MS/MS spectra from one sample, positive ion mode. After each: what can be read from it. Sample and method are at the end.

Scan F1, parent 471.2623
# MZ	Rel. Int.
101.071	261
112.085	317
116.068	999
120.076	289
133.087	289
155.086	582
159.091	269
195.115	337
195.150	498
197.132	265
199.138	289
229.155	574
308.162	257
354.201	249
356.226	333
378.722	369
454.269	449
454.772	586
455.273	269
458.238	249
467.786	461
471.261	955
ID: Fragments with one fitting formula: 116.068 C5H10NO2+, 101.071 C4H9N2O+. Formula: undetermined. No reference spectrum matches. It comes off at 456 s.

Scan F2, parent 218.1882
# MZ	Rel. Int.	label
95.066	61
104.045	92
105.068	112	C8H9+ (loss of C7H15N)
109.099	75	C8H13+ (loss of C7H11N)
115.053	77	C9H7+ (loss of C6H17N)
117.069	999	C9H9+ (loss of C6H15N)
121.027	155
122.032	59
128.102	67
132.995	71
137.021	149
141.071	63
143.067	75
143.089	80
162.010	59
163.047	122
169.057	71
182.079	59
185.132	88
191.004	116
192.091	63
204.177	92
ID: Best ion formula, uncertain: C15H24N+. It comes off at 456 s.

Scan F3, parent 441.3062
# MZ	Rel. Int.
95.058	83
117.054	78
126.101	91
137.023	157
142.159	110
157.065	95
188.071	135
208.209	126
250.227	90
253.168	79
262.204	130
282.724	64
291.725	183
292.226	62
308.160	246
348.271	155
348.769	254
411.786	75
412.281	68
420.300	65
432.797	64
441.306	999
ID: Fragments with one fitting formula: 142.159 C9H20N+. Formula: undetermined. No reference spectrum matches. It comes off at 473 s.

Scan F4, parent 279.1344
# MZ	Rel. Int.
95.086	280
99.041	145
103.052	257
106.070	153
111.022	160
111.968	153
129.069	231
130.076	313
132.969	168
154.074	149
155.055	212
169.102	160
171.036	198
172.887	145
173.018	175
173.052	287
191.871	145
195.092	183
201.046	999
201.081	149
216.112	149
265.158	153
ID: Fragments with one fitting formula: 129.069 C10H9+, 95.086 C7H11+. Formula: undetermined. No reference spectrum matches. It comes off at 493 s.

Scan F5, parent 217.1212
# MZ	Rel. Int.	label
95.047	712	C6H7O+ (loss of C8H10O)
103.053	287	C8H7+ (loss of C6H10O2)
105.067	205	C8H9+ (loss of C6H8O2)
111.043	311	C6H7O2+ (loss of C8H10)
111.080	252	C7H11O+ (loss of C7H6O)
112.991	125
115.052	280	C9H7+ (loss of C5H10O2)
117.068	820	C9H9+ (loss of C5H8O2)
129.045	110
129.069	999	C10H9+ (loss of C4H8O2)
130.964	151
131.084	826	C10H11+ (loss of C4H6O2)
139.074	119	C8H11O2+ (loss of C6H6)
141.068	175	C11H9+ (loss of C3H8O2)
151.126	110
153.071	151
155.085	719	C12H11+ (loss of C2H6O2)
157.101	177	C12H13+ (loss of C2H4O2)
159.081	982
165.070	110	C13H9+ (loss of CH8O2)
169.075	123
217.122	775	precursor
ID: Best ion formula, uncertain: C14H17O2+. It comes off at 499 s.
Chance of each structure for C14H16O2 [M+H]+: Acylfulvene, CC1=CC2=C(C)C3(CC3)C(C)(O)C(=O)C2=C1 0.14; not listed 0.86

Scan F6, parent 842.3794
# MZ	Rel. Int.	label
102.065	96	C3H8N3O+
116.070	59	C5H10NO2+
116.081	71	C4H10N3O+
124.078	84
133.085	327
146.094	68
147.098	56
177.112	70
204.136	68
242.149	113
350.070	186
351.065	70
543.224	115
544.234	118
545.238	169
557.329	183
589.265	75
591.266	59
685.278	59
729.299	183
730.303	134
842.383	999	precursor
ID: C45H53N7NaO8+; most likely C45H53N7O8 as [M+Na]+. No structure assigned. Another ion of the same compound would help confirm this. It comes off at 513 s.

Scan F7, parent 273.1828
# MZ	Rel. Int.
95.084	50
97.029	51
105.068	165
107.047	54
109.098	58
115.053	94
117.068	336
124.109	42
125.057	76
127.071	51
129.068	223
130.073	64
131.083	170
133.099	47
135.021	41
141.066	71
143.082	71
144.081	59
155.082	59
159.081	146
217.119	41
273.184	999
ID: Mass differences fit C4H8 to 217.119. Fragments with one fitting formula: 97.029 C5H5O2+. Formula: undetermined. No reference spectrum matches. It comes off at 523 s.

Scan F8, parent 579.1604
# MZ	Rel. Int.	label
101.058	36
102.066	73
103.073	48	C5H11O2+
109.074	92	C6H9N2+
124.080	94
129.069	38
129.090	44	C7H13O2+
131.087	99	C7H15S+
133.085	219
146.092	30
147.101	51	C7H15O3+
153.101	73	C8H13N2O+
155.084	667	C12H11+
156.089	61
157.064	440	C11H9O+
158.069	39
177.113	67
178.116	28
183.080	999
184.084	143
191.128	29
226.086	38
ID: Best ion formula, uncertain: C30H31N2O6S2+. It comes off at 546 s.

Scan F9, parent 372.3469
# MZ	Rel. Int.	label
283.263	999	C18H35O2+ (loss of C4H11NO)
284.265	159
372.347	182	precursor
ID: Tentatively 2-hexadecanoyloxyethyl-(2-hydroxyethyl)-dimethylazanium, CCCCCCCCCCCCCCCC(=O)OCC[N+](C)(C)CCO or a related isomer (C22H46NO3, [M]+). Likely class: Organonitrogen compounds. It comes off at 685 s.
Chance of each structure for C22H46NO3 [M]+: 2-hexadecanoyloxyethyl-(2-hydroxyethyl)-dimethylazanium, CCCCCCCCCCCCCCCC(=O)OCC[N+](C)(C)CCO 0.63; not listed 0.37

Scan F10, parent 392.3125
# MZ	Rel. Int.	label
107.965	27
108.042	59	C6H6NO+
122.054	27
123.065	41
133.086	34
136.073	33
137.024	33
149.022	110	C8H5O3+
150.089	50	C9H12NO+
163.075	55	C10H11O2+
164.103	36
175.035	30
178.084	43	C10H12NO2+
178.119	35
206.152	47	C13H20NO+ (loss of C11H22O2)
207.159	83
276.193	999	C17H26NO2+ (loss of C7H16O)
277.196	149
278.200	29
330.275	25
374.302	47	C24H40NO2+ (loss of H2O)
392.317	30
ID: Best ion formula, uncertain: C24H42NO3+. It comes off at 697 s.

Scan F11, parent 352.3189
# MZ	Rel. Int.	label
95.084	999	C7H11+
96.087	79
97.063	125	C6H9O+
97.100	249	C7H13+
107.084	198	C8H11+
109.099	414	C8H13+
111.079	147	C7H11O+
114.089	79	C6H12NO+
119.084	79	C9H11+
121.100	272	C9H13+
123.115	172	C9H15+
128.143	423	C8H18N+
135.116	117	C10H15+
142.157	542	C9H20N+
145.101	91	C11H13+
163.148	124	C12H19+ (loss of C10H23NO2)
175.147	103	C13H19+ (loss of C9H23NO2)
177.164	102
210.185	279	C13H24NO+ (loss of C9H18O)
224.201	225	C14H26NO+ (loss of C8H16O)
335.294	141	C22H39O2+ (loss of NH3)
352.317	88	precursor
ID: Best ion formula, uncertain: C22H42NO2+. This scan alone may not settle the call. It comes off at 702 s.

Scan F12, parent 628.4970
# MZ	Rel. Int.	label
101.069	157
131.071	47	C6H11O3+
133.064	46	C9H9O+
133.085	999	C6H13O3+
134.088	64
158.964	121
177.111	511	C8H17O4+
178.114	52
221.138	80	C10H21O5+
226.952	64
252.875	32
265.170	31
287.189	43
288.922	71
309.190	41	C14H29O7+
327.203	70
371.232	40
415.253	785	C18H39O10+
416.257	95
417.262	51
423.167	34
628.501	215
ID: C32H70NO10+; most likely C32H66O10 as [M+NH4]+. No structure assigned. Likely class: Organooxygen compounds. It comes off at 751 s.
Chance of each structure for C32H66O10 [M+NH4]+: CCCCCCCCCCCCCCOCCOCCOCCOCCOCCOCCOCCOCCOCCO 0.51; not listed 0.49

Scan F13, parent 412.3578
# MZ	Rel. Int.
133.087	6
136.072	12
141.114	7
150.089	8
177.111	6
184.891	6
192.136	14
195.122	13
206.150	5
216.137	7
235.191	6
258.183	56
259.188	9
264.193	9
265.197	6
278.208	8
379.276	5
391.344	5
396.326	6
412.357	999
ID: Tentative formulas, best first: C28H46NO+ (score 0.42, explains 61%); C25H50NOS+ (score 0.25, explains 51%). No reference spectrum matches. It comes off at 770 s.

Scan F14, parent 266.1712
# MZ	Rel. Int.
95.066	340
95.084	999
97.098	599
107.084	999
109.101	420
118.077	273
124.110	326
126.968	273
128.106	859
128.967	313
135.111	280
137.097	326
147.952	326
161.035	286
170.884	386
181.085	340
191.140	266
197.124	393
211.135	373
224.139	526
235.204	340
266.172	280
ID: Mass differences fit C2H5NO2 to 191.140. Fragments with one fitting formula: 109.101 C8H13+. Tentative formulas, best first: C15H24NO3+ (score 0.21, explains 50%). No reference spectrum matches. It comes off at 775 s.

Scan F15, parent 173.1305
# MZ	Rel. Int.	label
95.083	134	C7H11+ (loss of C6H6)
102.946	138
102.969	106
103.053	284	C8H7+ (loss of C5H10)
104.062	138
106.079	244
107.084	252	C8H11+ (loss of C5H6)
108.958	166
115.052	999	C9H7+ (loss of C4H10)
116.061	613
117.070	268	C9H9+ (loss of C4H8)
119.083	195	C9H11+ (loss of C4H6)
129.070	370	C10H9+ (loss of C3H8)
130.079	122
131.084	702	C10H11+ (loss of C3H6)
132.087	593
141.953	150
143.070	122
144.093	106
159.115	118	C12H15+ (loss of CH2)
170.091	134
173.131	414	precursor
ID: Best ion formula, uncertain: C13H17+. It comes off at 776 s.

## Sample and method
Source: Photorhabdus
Mass spectrometer: impact
Preparation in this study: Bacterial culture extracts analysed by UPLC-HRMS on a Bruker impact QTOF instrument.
Data set: Xenorhabdus Photorhabdus GoetheUni
